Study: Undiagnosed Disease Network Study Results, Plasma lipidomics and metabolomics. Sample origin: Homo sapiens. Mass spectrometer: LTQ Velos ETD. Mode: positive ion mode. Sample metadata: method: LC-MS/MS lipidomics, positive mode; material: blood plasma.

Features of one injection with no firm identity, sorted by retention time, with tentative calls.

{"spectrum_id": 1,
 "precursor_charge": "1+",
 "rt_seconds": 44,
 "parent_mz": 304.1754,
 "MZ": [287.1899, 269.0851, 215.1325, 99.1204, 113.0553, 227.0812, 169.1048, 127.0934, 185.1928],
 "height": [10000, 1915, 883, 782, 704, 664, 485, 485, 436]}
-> Best ion formula, uncertain: C14H26NO6+. This scan alone may not settle the call. Much of the strong signal is not assigned to this ion.

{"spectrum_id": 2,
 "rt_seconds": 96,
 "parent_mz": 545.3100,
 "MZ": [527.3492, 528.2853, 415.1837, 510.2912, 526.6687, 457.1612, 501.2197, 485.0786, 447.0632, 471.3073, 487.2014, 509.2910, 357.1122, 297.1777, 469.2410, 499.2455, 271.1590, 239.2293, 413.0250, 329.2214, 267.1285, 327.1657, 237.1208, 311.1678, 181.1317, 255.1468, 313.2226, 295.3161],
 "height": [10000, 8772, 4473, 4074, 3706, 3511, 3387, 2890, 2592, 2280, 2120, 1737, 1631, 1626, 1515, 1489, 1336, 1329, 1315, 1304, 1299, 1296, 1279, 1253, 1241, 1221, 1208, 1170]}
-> Losses from the precursor: NH3 to 528.2853, 2 H2O to 509.2910.

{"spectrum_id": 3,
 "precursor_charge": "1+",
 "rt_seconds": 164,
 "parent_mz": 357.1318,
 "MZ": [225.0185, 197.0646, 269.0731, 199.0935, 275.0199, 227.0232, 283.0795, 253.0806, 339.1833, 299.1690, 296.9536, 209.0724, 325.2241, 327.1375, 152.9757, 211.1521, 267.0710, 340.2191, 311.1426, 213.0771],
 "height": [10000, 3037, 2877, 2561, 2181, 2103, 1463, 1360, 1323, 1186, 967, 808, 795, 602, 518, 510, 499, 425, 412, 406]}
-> Likely topiramate, CC1(C)OC2COC3(COS(N)(=O)=O)OC(C)(C)OC3C2O1 or a close isomer (C12H21NO8S, [M+NH4]+). Likely class: Dioxolopyrans. This scan alone may not settle the call. (p = 0.82).
Ranked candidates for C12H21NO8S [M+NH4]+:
  0.82 topiramate, CC1(C)OC2COC3(COS(N)(=O)=O)OC(C)(C)OC3C2O1
  0.18 none of these
Assigned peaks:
  197.0646 C6H13O7+
  199.0935 C5H15N2O6+
  213.0771 C10H13O5+
  225.0185 C5H9N2O6S+
  269.0731 C12H15NO4S+•

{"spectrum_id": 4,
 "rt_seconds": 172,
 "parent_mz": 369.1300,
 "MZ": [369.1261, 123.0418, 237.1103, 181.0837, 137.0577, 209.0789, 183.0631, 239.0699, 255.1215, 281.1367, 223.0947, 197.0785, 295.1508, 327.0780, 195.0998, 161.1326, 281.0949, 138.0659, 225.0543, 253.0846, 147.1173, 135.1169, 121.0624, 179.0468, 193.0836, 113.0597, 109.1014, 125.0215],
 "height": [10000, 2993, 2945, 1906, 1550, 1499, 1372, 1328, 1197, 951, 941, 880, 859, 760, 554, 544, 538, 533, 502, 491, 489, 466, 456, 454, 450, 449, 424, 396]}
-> Fragments with one fitting formula: 161.1326 C12H17+, 147.1173 C11H15+, 138.0659 C6H8N3O+, 135.1169 C10H15+, 109.1014 C8H13+. Ranked ion formulas (unconfirmed): C19H22NaO6+ 0.16; C17H17N6O4+ 0.11.

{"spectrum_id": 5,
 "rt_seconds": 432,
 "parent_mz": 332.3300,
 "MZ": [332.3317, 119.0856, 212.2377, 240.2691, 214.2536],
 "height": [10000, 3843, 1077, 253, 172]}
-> Likely dodecyl-[(4-ethylphenyl)methyl]-dimethylazanium, CCCCCCCCCCCC[N+](C)(C)Cc1ccc(CC)cc1 or a close isomer (C23H42N, [M]+). Likely class: Benzene and substituted derivatives. (p = 0.72).
Ranked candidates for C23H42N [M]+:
  0.72 dodecyl-[(4-ethylphenyl)methyl]-dimethylazanium, CCCCCCCCCCCC[N+](C)(C)Cc1ccc(CC)cc1
  0.28 none of these
Assigned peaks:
  119.0856 C9H11+
  212.2377 C14H30N+
  214.2536 C14H32N+
  240.2691 C16H34N+
  332.3317 precursor

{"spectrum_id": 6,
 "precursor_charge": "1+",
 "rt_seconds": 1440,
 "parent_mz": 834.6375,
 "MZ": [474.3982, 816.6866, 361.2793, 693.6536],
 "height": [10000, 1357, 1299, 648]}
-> The ion is C49H89NO7P+. Likely class: Glycerophospholipids. This scan alone may not settle the call. (p = 0.91).
Assigned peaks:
  693.6536 C48H85O2+

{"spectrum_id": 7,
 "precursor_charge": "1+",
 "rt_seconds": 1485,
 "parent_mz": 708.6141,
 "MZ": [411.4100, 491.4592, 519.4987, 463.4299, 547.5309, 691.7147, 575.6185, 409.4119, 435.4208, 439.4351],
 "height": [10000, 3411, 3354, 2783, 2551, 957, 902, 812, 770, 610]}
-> The ion is C43H82NO6+. This scan alone may not settle the call.
